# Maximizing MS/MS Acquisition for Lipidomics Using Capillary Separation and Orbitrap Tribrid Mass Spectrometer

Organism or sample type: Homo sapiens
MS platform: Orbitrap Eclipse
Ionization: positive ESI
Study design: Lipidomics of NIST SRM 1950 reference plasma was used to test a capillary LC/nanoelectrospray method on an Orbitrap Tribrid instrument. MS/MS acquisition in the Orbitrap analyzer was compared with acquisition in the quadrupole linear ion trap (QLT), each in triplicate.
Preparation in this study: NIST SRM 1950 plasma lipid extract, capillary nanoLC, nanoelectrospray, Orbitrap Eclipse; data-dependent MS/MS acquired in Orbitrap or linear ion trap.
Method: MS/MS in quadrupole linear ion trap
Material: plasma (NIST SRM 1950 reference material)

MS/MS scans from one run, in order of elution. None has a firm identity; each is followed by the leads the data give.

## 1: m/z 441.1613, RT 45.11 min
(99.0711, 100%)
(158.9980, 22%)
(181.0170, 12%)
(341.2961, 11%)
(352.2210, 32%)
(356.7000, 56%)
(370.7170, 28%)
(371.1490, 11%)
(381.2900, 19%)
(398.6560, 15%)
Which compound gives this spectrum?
Formula: undetermined. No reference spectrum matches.

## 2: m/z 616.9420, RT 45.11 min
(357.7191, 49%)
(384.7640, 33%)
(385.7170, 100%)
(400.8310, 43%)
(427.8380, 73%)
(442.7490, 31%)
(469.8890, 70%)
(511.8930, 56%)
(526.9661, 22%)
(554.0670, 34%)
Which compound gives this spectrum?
Likely inorganic or metal-containing ion. Estimated probability 0.65.

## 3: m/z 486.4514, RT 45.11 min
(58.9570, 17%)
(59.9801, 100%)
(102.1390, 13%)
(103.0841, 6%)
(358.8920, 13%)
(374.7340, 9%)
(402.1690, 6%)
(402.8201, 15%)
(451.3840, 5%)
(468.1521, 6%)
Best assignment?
Best ion formula, uncertain: C29H60NO4+. A better scan would help confirm this. Some main peaks are unassigned, so the spectrum may be mixed.

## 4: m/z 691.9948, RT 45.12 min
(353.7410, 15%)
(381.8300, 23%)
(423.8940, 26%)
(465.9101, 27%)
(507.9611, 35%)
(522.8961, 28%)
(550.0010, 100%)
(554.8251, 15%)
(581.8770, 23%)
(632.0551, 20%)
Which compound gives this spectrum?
Likely inorganic or metal-containing ion. Estimated probability 0.65.

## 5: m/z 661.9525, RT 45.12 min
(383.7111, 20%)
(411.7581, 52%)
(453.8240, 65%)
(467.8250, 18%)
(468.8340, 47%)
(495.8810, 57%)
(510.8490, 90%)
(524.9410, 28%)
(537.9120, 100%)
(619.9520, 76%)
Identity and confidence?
Likely inorganic or metal-containing ion. Estimated probability 0.65.

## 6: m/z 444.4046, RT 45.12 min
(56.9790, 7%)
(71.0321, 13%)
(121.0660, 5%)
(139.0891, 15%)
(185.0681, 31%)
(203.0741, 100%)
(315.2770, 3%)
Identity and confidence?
Best ion formula, uncertain: C26H54NO4+. A better scan would help confirm this.

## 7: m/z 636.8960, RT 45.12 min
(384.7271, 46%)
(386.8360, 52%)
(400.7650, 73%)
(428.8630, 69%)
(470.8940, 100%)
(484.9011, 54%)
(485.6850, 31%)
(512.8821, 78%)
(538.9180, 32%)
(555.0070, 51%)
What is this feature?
Likely inorganic or metal-containing ion. Estimated probability 0.65.

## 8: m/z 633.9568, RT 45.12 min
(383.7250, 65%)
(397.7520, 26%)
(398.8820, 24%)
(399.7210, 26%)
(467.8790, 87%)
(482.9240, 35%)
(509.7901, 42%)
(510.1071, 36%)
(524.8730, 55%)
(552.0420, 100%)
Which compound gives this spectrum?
Likely inorganic or metal-containing ion. Estimated probability 0.65.

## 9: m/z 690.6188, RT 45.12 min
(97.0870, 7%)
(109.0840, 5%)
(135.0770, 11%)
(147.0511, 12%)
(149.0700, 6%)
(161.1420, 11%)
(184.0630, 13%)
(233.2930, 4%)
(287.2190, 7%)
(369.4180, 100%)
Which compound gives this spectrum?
Best ion formula, uncertain: C47H80NO2+. A better scan would help confirm this. Some main peaks are unassigned, so the spectrum may be mixed.

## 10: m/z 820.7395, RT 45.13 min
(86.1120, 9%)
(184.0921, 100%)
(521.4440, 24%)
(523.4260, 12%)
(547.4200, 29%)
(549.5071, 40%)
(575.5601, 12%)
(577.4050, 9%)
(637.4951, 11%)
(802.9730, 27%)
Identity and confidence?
Best ion formula, uncertain: C51H98NO6+. A better scan would help confirm this. Some main peaks are unassigned, so the spectrum may be mixed.

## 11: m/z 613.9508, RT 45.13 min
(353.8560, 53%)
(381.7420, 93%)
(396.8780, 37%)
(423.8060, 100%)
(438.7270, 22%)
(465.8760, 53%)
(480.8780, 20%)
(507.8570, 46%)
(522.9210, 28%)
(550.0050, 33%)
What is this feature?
Likely inorganic or metal-containing ion. Estimated probability 0.65.

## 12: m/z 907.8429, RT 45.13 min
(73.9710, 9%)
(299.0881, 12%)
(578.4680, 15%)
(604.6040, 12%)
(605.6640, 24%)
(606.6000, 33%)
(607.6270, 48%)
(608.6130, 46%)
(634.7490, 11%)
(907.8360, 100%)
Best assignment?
Best ion formula, uncertain: C56H111N2O6+. This ion alone may not settle the call.

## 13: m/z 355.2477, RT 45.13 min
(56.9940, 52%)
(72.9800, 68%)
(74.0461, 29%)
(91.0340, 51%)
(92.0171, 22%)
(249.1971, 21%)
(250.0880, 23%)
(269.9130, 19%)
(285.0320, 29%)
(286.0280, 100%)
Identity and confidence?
Best ion formula, uncertain: C20H35O5+. This ion alone may not settle the call. Some main peaks are unassigned, so the spectrum may be mixed.

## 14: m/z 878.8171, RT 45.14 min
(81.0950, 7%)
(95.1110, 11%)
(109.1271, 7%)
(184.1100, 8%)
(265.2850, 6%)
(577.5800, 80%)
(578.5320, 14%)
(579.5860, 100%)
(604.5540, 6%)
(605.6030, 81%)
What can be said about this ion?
Best ion formula, uncertain: C55H108NO6+. A better scan would help confirm this.

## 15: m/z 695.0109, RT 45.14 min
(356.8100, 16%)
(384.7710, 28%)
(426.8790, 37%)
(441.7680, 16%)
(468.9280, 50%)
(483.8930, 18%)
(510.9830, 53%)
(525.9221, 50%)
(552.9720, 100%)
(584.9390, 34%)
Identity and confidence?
Likely inorganic or metal-containing ion. Estimated probability 0.65.

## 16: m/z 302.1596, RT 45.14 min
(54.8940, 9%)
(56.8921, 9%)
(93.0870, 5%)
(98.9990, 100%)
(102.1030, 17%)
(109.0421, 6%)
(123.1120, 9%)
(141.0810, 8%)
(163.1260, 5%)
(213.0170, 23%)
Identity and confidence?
Ion formula C14H24NO6+; adduct and structure open. A better scan would help confirm this. Some main peaks are unassigned, so the spectrum may be mixed.

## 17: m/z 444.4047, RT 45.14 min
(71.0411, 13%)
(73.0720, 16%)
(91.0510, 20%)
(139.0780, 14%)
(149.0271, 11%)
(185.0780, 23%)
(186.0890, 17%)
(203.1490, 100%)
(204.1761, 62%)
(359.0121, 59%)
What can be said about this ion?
Ion formula C26H54NO4+; adduct and structure open. A better scan would help confirm this. Some main peaks are unassigned, so the spectrum may be mixed.

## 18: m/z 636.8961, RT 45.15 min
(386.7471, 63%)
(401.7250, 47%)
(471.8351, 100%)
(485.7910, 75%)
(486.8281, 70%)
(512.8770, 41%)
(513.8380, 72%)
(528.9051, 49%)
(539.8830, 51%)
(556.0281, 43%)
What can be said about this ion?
Likely inorganic or metal-containing ion. Estimated probability 0.65.

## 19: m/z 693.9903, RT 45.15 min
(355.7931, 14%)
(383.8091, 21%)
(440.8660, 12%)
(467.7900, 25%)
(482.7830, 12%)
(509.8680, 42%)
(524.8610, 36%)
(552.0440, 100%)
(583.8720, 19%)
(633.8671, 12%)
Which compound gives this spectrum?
Likely inorganic or metal-containing ion. Estimated probability 0.65.

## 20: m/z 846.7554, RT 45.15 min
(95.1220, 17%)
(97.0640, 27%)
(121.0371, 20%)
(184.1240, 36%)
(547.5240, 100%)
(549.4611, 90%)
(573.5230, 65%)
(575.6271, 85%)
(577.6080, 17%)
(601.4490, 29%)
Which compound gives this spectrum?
Best ion formula, uncertain: C53H100NO6+. Some main peaks are unassigned, so the spectrum may be mixed.

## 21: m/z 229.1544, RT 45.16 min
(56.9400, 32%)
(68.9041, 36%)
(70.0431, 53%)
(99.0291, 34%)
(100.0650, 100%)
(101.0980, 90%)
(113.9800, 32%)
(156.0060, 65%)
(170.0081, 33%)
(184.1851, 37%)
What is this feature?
Best ion formula, uncertain: C11H21N2O3+. A better scan would help confirm this. Some main peaks are unassigned, so the spectrum may be mixed.

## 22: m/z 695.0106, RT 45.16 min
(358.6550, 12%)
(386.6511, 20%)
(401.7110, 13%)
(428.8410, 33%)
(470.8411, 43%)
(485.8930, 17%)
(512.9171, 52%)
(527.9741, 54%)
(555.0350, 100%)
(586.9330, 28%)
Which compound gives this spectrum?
Likely inorganic or metal-containing ion. Estimated probability 0.65.

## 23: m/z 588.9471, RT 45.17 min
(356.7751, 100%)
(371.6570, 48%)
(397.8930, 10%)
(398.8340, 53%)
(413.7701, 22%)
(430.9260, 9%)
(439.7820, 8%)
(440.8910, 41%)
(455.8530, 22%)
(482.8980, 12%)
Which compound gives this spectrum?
Likely inorganic or metal-containing ion. Estimated probability 0.65.

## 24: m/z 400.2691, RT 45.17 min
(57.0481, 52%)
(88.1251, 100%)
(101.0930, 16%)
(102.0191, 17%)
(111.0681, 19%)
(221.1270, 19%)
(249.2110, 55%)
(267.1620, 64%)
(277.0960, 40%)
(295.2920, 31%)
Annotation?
Best ion formula, uncertain: C21H38NO6+. Some main peaks are unassigned, so the spectrum may be mixed.

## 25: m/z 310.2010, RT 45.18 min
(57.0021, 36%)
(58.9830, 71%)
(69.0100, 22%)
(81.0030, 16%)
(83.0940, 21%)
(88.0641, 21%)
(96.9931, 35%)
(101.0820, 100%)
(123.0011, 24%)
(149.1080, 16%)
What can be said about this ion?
Formula: undetermined. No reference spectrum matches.

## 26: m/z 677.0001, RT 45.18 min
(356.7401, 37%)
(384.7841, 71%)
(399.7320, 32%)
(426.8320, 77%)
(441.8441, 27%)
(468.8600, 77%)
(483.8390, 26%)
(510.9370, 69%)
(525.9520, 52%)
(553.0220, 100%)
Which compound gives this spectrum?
Likely inorganic or metal-containing ion. Estimated probability 0.65.

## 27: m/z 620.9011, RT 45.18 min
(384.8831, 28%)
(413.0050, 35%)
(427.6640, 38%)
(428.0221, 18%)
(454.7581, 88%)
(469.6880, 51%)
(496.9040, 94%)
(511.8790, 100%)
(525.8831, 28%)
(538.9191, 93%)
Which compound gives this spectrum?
Likely inorganic or metal-containing ion. Estimated probability 0.65.

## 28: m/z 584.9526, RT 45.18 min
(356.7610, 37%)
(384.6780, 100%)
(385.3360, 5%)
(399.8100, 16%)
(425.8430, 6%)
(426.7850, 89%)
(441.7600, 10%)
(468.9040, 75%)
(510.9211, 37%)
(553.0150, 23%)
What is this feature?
Likely inorganic or metal-containing ion. Estimated probability 0.65.

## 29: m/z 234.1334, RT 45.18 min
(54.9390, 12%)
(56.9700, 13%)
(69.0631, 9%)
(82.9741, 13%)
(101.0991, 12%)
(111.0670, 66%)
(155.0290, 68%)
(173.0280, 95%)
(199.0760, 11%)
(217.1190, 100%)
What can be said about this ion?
Best ion formula, uncertain: C10H20NO5+. Some main peaks are unassigned, so the spectrum may be mixed.

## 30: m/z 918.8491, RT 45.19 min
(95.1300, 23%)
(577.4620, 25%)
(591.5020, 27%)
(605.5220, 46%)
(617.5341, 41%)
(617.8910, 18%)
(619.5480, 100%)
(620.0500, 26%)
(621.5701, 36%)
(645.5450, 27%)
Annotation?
Best ion formula, uncertain: C58H112NO6+.

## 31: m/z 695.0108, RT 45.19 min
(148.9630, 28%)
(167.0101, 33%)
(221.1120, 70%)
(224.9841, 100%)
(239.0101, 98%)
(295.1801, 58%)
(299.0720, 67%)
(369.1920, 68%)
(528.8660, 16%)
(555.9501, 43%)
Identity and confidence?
Likely inorganic or metal-containing ion. A better scan would help confirm this. Estimated probability 0.78.

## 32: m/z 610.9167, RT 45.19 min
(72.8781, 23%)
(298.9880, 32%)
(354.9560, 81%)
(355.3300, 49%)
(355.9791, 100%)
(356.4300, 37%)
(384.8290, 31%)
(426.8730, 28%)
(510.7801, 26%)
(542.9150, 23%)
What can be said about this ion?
Likely inorganic or metal-containing ion. Estimated probability 0.65.

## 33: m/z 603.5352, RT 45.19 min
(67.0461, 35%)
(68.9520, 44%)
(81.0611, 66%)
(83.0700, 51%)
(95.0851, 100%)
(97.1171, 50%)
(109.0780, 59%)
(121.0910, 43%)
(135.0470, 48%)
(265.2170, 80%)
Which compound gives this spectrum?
Best ion formula, uncertain: C39H71O4+.

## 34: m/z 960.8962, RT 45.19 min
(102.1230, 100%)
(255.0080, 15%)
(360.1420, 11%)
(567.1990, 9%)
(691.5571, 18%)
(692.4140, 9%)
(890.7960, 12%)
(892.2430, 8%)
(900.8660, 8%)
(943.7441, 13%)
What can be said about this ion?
Best ion formula, uncertain: C61H118NO6+. Some main peaks are unassigned, so the spectrum may be mixed.
